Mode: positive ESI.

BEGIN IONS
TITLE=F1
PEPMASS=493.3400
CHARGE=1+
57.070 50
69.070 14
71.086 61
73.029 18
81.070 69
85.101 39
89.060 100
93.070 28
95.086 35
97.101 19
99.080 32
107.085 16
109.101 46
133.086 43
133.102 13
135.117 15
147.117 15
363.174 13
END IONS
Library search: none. No confident formula. Low-mass fragments fit 147.117 C11H15+, 135.117 C10H15+, 133.102 C10H13+, 109.101 C8H13+, 107.085 C8H11+, 97.101 C7H13+, 95.086 C7H11+, 93.070 C7H9+, 89.060 C4H9O2+, 85.101 C6H13+, 81.070 C6H9+, 73.029 C3H5O2+, 71.086 C5H11+, 69.070 C5H9+, 57.070 C4H9+. Retention time: 5.5 min.

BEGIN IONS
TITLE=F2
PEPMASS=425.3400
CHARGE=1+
57.070 19 C4H9+
69.070 9 C5H9+
71.086 9 C5H11+
81.070 16 C6H9+
83.086 8 C6H11+
95.085 13 C7H11+
97.101 10 C7H13+
107.086 10 C8H11+
109.101 14 C8H13+
121.101 10
123.117 9 C9H15+
133.101 11 C10H13+
135.117 8 C10H15+
173.096 10 C12H13O+
180.990 13
391.358 17
407.332 13 C29H43O+
425.341 100 precursor
END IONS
Tentative composition C29H45O2+. Estimated probability 0.56. Retention time: 5.4 min.

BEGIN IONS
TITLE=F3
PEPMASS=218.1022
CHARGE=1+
73.029 69 C3H5O2+
74.032 2
80.948 79
82.945 37
86.060 24 C4H8NO+
87.044 75 C4H7O2+
88.048 2
89.060 2
90.977 35
101.060 7 C5H9O2+
112.076 2
120.987 2
130.086 2
144.102 3
148.982 9
158.081 100 C7H12NO3+
159.084 9
172.097 20 C8H14NO3+
END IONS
C9H16NO5+; most likely C9H15NO5 as [M+H]+. No structure assigned. Estimated probability 0.82. Retention time: 5.5 min.
Possible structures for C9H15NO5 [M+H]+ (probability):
  2-[2-acetyloxyethyl(formyl)amino]ethyl acetate, CC(=O)OCCN(C=O)CCOC(C)=O 0.11
  other 0.89

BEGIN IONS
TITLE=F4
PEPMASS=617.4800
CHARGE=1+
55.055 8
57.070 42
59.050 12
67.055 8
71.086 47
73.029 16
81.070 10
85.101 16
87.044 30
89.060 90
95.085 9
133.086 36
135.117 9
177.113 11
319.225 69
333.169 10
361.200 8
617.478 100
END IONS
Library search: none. No confident formula. Low-mass fragments fit 135.117 C10H15+, 95.085 C7H11+, 89.060 C4H9O2+, 87.044 C4H7O2+, 85.101 C6H13+, 81.070 C6H9+, 73.029 C3H5O2+, 71.086 C5H11+, 67.055 C5H7+, 59.050 C3H7O+, 57.070 C4H9+, 55.055 C4H7+. Retention time: 5.6 min.

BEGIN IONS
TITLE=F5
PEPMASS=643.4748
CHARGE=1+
57.034 21 C3H5O+
57.070 9 C4H9+
59.050 100 C3H7O+
71.086 9 C5H11+
73.029 7 C3H5O2+
81.070 9 C6H9+
83.086 7 C6H11+
85.101 7 C6H13+
87.044 49 C4H7O2+
89.060 35
99.044 7 C5H7O2+
99.080 6 C6H11O+
109.101 6 C8H13+
115.076 33 C6H11O2+
117.091 27 C6H13O2+
133.086 21
175.133 8 C9H19O3+
177.112 9
END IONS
C34H68NaO9+; most likely C34H68O9 as [M+Na]+. No structure assigned. This ion alone may not settle the call. Estimated probability 0.85. Retention time: 5.5 min.

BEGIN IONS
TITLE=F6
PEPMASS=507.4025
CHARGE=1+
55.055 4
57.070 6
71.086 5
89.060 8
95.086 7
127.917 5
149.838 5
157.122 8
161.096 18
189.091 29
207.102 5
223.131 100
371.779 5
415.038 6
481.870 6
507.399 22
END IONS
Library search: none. No confident formula. Low-mass fragments fit 95.086 C7H11+, 89.060 C4H9O2+, 57.070 C4H9+. Retention time: 5.7 min.

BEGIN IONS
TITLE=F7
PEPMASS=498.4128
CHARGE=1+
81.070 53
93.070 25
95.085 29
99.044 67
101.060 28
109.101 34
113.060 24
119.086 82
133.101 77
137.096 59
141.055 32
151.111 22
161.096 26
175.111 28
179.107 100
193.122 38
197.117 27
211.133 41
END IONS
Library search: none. Tentative formulas, best first: C29H56NO5+ (100% of fragment height). Assuming C29H56NO5+: fragments: 211.133 C12H19O3+, 197.117 C11H17O3+, 193.122 C12H17O2+, 179.107 C11H15O2+, 175.111 C12H15O+, 161.096 C11H13O+, 151.111 C10H15O+, 141.055 C7H9O3+, 137.096 C9H13O+, 133.101 C10H13+, 119.086 C9H11+, 113.060 C6H9O2+, 109.101 C8H13+, 101.060 C5H9O2+, 99.044 C5H7O2+, 95.085 C7H11+, 93.070 C7H9+, 81.070 C6H9+. Retention time: 5.7 min.

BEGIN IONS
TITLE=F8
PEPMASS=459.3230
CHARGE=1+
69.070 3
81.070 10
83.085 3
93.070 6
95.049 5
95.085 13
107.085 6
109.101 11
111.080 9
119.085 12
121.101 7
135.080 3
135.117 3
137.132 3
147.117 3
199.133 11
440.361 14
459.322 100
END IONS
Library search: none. No confident formula. Low-mass fragments fit 147.117 C11H15+, 137.132 C10H17+, 135.117 C10H15+, 119.085 C9H11+, 109.101 C8H13+, 107.085 C8H11+, 95.085 C7H11+, 93.070 C7H9+, 83.085 C6H11+, 81.070 C6H9+, 69.070 C5H9+. Retention time: 5.5 min.

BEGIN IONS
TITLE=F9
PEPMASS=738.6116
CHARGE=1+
55.055 14 C4H7+
57.034 2
59.050 9 C3H7O+
73.065 100 C4H9O+
74.068 3
87.044 9 C4H7O2+
115.075 1
117.091 2
145.122 18 C8H17O2+
447.347 2
END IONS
Tentative composition C40H84NO10+. This ion alone may not settle the call. Estimated probability 0.65. Retention time: 5.7 min.

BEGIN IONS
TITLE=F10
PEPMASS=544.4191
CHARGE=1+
57.070 34 C4H9+
67.054 8 C5H7+
71.049 20 C4H7O+
71.086 33 C5H11+
81.070 24 C6H9+
83.086 9 C6H11+
85.101 10 C6H13+
89.060 8
95.085 42 C7H11+
97.101 15 C7H13+
99.044 100 C5H7O2+
109.101 19 C8H13+
119.085 7 C9H11+
123.080 20
165.091 26 C10H13O2+
183.102 30 C10H15O3+
207.102 35 C12H15O3+
267.267 9 C18H35O+
END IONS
C30H58NO7+; most likely C30H54O7 as [M+NH4]+. No structure assigned. Estimated probability 0.82. Retention time: 5.6 min.

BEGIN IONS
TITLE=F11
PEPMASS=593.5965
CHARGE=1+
57.070 3
59.050 1
71.086 3
81.070 2
89.060 7
97.065 1
109.101 2
133.086 1
147.117 2
226.957 1
282.279 2
309.326 36 C20H41N2+
310.309 100 C20H40NO+
311.313 23
327.336 22 C20H43N2O+
328.340 5
408.454 1
593.601 5 precursor
END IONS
Likely CCCCCCCCCCCCCCCCCC(=O)NCCNC(=O)CCCCCCCCCCCCCCCCC or a close isomer (C38H76N2O2, [M+H]+). Class: Fatty Acyls. Estimated probability 0.75. Retention time: 5.7 min.
Possible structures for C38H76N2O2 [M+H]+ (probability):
  CCCCCCCCCCCCCCCCCC(=O)NCCNC(=O)CCCCCCCCCCCCCCCCC 0.75
  other 0.25

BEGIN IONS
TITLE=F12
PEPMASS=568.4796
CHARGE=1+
57.070 25 C4H9+
59.050 5 C3H7O+
71.086 26 C5H11+
73.029 4 C3H5O2+
73.065 4 C4H9O+
81.070 9 C6H9+
83.086 10 C6H11+
85.101 20 C6H13+
87.044 5 C4H7O2+
89.060 100
90.977 4
95.085 8 C7H11+
97.101 8 C7H13+
111.116 5 C8H15+
117.091 4 C6H13O2+
133.086 36
177.112 10
217.105 4
END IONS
[M+NH4]+ of C30H62O8; a weak lead is CCCCCCCCCCCCCCCCOCCOCCOCCOCCOCCOCCOCCO or something close to it. Class: Organooxygen compounds. Estimated probability 0.64. Retention time: 5.4 min.
Possible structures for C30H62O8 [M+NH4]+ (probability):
  CCCCCCCCCCCCCCCCOCCOCCOCCOCCOCCOCCOCCO 0.64
  other 0.36

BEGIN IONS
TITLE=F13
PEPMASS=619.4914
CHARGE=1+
57.070 34 C4H9+
59.050 10 C3H7O+
71.086 38 C5H11+
73.029 26 C3H5O2+
85.101 21 C6H13+
87.044 15 C4H7O2+
89.060 100
95.085 12 C7H11+
109.101 7 C8H13+
121.065 8 C8H9O+
125.097 7
133.086 46
147.117 8 C11H15+
177.112 14
178.188 7
321.240 31 C18H34NaO3+
601.476 8
619.495 76 precursor
END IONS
C36H68NaO6+; most likely C36H68O6 as [M+Na]+. No structure assigned. Estimated probability 0.89. Retention time: 5.6 min.

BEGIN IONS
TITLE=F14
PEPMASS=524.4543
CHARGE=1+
57.034 9 C3H5O+
57.070 41 C4H9+
59.050 9 C3H7O+
69.070 7 C5H9+
71.086 34 C5H11+
73.028 8 C3H5O2+
81.070 17 C6H9+
85.101 21 C6H13+
87.044 7 C4H7O2+
89.060 100
95.086 7 C7H11+
107.086 8 C8H11+
109.101 6 C8H13+
133.086 40
177.112 7
184.888 7
387.249 9
447.347 7
END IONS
C28H62NO7+; most likely C28H58O7 as [M+NH4]+. No structure assigned. Estimated probability 0.77. Retention time: 5.4 min.
Possible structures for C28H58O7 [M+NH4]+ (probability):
  CCCCCCCCCCCCCCCCOCCOCCOCCOCCOCCOCCO 0.20
  CCCCCCCCCCCCCCCCOCC(COCCOCCOCCOCCO)OC (in silico) 0.04
  other 0.76

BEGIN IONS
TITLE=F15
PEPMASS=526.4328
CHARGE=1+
55.055 5 C4H7+
57.070 32 C4H9+
67.055 6 C5H7+
69.070 6 C5H9+
71.086 22 C5H11+
81.070 7 C6H9+
85.101 23 C6H13+
89.060 100
95.085 5 C7H11+
97.101 6 C7H13+
109.101 9 C8H13+
119.085 6 C9H11+
121.101 5
133.086 53
177.111 8
210.081 6
327.202 7 C14H31O8+
447.348 7
END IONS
[M+NH4]+ of C27H56O8; a weak lead is CCCCCCCCCCCCCOCCOCCOCCOCCOCCOCCOCCO or something close to it. Class: Organooxygen compounds. Estimated probability 0.68. Retention time: 5.7 min.
Possible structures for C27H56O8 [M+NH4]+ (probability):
  CCCCCCCCCCCCCOCCOCCOCCOCCOCCOCCOCCO 0.68
  CC(C)CCCCCCCCCCOCCOCCOCCOCCOCCOCCOCCO 0.04
  other 0.28

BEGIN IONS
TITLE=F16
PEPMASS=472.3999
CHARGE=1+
57.070 4
61.920 2
67.054 3
81.070 3
83.049 3
93.070 9 C7H9+
95.049 100 C6H7O+
95.085 10 C7H11+
96.052 3
107.086 6 C8H11+
109.101 5 C8H13+
111.080 66 C7H11O+
113.060 6 C6H9O2+
135.080 25 C9H11O+
153.091 84 C9H13O2+
154.094 4
188.241 3
361.191 4
END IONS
Tentative composition C27H54NO5+. A better scan would help confirm this. Estimated probability 0.73. Retention time: 5.6 min.

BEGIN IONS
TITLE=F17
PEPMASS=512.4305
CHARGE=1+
55.055 12 C4H7+
83.086 10 C6H11+
85.065 31 C5H9O+
99.044 100 C5H7O2+
101.060 39 C5H9O2+
105.070 10 C8H9+
113.060 31 C6H9O2+
129.055 16 C6H9O3+
133.101 44 C10H13+
147.117 19 C11H15+
151.112 11 C10H15O+
157.101 13 C12H13+
165.128 10 C11H17O+
175.112 55 C12H15O+
193.122 68 C12H17O2+
194.125 9
211.133 78 C12H19O3+
212.136 8
END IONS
C30H58NO5+; most likely C30H54O5 as [M+NH4]+. No structure assigned. Estimated probability 0.77. Retention time: 5.8 min.

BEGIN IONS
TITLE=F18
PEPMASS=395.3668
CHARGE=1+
57.070 48 C4H9+
69.070 27 C5H9+
71.086 48 C5H11+
81.070 73 C6H9+
83.086 25 C6H11+
85.101 35 C6H13+
89.060 52
95.086 38 C7H11+
97.101 23 C7H13+
109.101 29 C8H13+
111.117 23 C8H15+
133.086 29
133.101 45 C10H13+
145.101 73 C11H13+
147.116 39 C11H15+
159.117 59 C12H15+
195.122 31
395.367 100 precursor
END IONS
C29H47+; most likely C29H50O2 as [M+H-2H2O]+. No structure assigned. Class: Steroids and steroid derivatives. Estimated probability 0.84. Retention time: 5.7 min.

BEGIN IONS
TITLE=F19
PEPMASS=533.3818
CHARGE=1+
57.070 10 C4H9+
67.054 4 C5H7+
71.086 9 C5H11+
81.070 8 C6H9+
85.101 4 C6H13+
89.060 15
95.086 5 C7H11+
109.101 3 C8H13+
121.101 3
125.096 3
133.086 4
149.059 3 C9H9O2+
171.138 9 C10H19O2+
233.114 12 C12H18NaO3+
277.141 9 C14H22NaO4+
309.279 3 C20H37O2+
449.328 3 C27H45O5+
533.381 100 precursor
END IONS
C30H54NaO6+; most likely C30H54O6 as [M+Na]+. No structure assigned. A better scan would help confirm this. Estimated probability 0.89. Retention time: 5.5 min.

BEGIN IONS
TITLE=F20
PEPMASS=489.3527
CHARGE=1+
89.060 1
99.973 1
121.101 1
152.155 1
233.115 100 C12H18NaO3+
234.118 10
249.066 2
305.130 5
361.192 13
417.257 8
473.318 5
489.351 23 precursor
END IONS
C28H50NaO5+; most likely C28H50O5 as [M+Na]+. No structure assigned. Estimated probability 0.90. Retention time: 5.6 min.

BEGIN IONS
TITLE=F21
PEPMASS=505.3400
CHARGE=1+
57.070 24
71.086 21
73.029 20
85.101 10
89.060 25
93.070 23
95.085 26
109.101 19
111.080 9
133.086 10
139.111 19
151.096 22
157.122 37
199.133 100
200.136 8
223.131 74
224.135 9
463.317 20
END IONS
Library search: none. No confident formula. Low-mass fragments fit 157.122 C9H17O2+, 109.101 C8H13+, 95.085 C7H11+, 93.070 C7H9+, 89.060 C4H9O2+, 85.101 C6H13+, 73.029 C3H5O2+, 71.086 C5H11+, 57.070 C4H9+. Retention time: 5.4 min.

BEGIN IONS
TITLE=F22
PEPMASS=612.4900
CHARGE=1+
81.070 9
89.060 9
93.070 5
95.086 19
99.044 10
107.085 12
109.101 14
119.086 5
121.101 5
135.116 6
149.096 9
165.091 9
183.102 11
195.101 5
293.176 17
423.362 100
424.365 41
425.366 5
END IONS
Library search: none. No confident formula. Low-mass fragments fit 135.116 C10H15+, 109.101 C8H13+, 107.085 C8H11+, 95.086 C7H11+, 89.060 C4H9O2+, 81.070 C6H9+. Retention time: 5.8 min.

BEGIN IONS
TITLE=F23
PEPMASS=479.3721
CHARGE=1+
57.070 28 C4H9+
69.070 4 C5H9+
71.086 28 C5H11+
73.065 5 C4H9O+
81.070 4
83.086 6 C6H11+
85.101 19 C6H13+
89.060 100
95.085 4 C7H11+
97.101 9 C7H13+
129.091 6 C7H13O2+
133.086 53
143.107 4 C8H15O2+
177.112 10
223.130 19 C11H20NaO3+
239.149 17
447.345 4 C26H48NaO4+
463.399 17
END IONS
Tentative composition C27H52NaO5+. Estimated probability 0.78. Retention time: 5.4 min.

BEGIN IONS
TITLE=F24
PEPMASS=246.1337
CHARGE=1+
57.034 2
85.065 1
86.060 5 C4H8NO+
87.044 81 C4H7O2+
88.047 2
90.977 2
101.060 48 C5H9O2+
102.063 1
123.080 1
124.087 100
130.086 2
165.113 1
172.097 36 C8H14NO3+
173.101 2
183.137 2
186.112 27 C9H16NO3+
187.115 2
211.133 4
END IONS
C11H20NO5+; most likely C11H19NO5 as [M+H]+. No structure assigned. Class: Carboxylic acids and derivatives. Estimated probability 0.92. Retention time: 5.5 min.
Possible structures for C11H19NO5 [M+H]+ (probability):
  CCC(=O)OCCN(CCOC(C)=O)C(C)=O (in silico) 0.14
  CCC(=O)N(CCOC(C)=O)CCOC(C)=O (in silico) 0.05
  other 0.81

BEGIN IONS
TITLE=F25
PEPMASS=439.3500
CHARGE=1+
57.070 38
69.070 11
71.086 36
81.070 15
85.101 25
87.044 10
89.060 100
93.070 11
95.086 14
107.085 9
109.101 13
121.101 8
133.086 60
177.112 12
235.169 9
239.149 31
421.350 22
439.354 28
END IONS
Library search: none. No confident formula. Low-mass fragments fit 109.101 C8H13+, 107.085 C8H11+, 95.086 C7H11+, 93.070 C7H9+, 89.060 C4H9O2+, 87.044 C4H7O2+, 85.101 C6H13+, 81.070 C6H9+, 71.086 C5H11+, 69.070 C5H9+, 57.070 C4H9+. Retention time: 5.4 min.

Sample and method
Organism or sample type: Homo sapiens
Acquired on: Q Exactive
Sample metadata: extract: ethanol-water (9:1); material: oral cavity swab; method: C18 reverse phase, positive ESI, Q Exactive; time: day 5
Repository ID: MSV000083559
